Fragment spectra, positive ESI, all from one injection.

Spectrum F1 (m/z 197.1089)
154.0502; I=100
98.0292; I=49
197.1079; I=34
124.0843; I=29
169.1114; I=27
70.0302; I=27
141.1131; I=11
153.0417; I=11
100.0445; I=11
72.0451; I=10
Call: Unassigned. Observed at 2 s.

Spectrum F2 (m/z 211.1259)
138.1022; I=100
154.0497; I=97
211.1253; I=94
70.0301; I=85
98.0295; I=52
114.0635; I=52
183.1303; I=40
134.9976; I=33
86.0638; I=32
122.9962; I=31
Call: Losses from the precursor: CO to 183.1303. Observed at 5 s.

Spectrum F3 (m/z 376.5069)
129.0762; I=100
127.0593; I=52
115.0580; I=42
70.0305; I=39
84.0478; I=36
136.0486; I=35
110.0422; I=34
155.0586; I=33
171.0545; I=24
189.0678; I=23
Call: Likely inorganic or metal-containing ion. This scan alone may not settle the call. Estimated probability 0.73. Observed at 15 s.

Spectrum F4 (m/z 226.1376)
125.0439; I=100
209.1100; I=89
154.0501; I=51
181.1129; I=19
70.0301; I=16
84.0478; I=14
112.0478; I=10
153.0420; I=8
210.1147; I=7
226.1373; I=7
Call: Losses from the precursor: NH3 to 209.1100. Observed at 16 s.

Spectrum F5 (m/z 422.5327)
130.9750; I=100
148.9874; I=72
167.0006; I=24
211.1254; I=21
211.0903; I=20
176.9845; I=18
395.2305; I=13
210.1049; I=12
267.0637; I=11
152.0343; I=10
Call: Likely inorganic or metal-containing ion. This scan alone may not settle the call. Estimated probability 0.78. Observed at 25 s.

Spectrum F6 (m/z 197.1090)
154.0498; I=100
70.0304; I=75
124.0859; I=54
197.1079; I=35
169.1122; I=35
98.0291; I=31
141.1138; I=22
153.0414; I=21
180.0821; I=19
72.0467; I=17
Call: Losses from the precursor: NH3 to 180.0821. Observed at 37 s.

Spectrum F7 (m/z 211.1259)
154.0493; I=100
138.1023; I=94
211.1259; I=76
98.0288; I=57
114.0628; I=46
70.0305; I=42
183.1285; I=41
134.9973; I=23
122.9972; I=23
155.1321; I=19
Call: No annotation. Observed at 40 s.

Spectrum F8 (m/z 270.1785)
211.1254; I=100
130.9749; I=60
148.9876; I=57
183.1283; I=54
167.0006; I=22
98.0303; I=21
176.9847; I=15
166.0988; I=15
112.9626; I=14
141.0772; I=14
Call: No annotation. Observed at 45 s.

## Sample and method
Sample origin: Staphylococcus sp.
Mass spectrometer: impact HD
Setting: human skin isolate
Extract: SPE HLB, 100% MeOH elution
Medium: TSB
Material: culture extract of skin isolate
Study: Human Skin Microbiome Isolates
Repository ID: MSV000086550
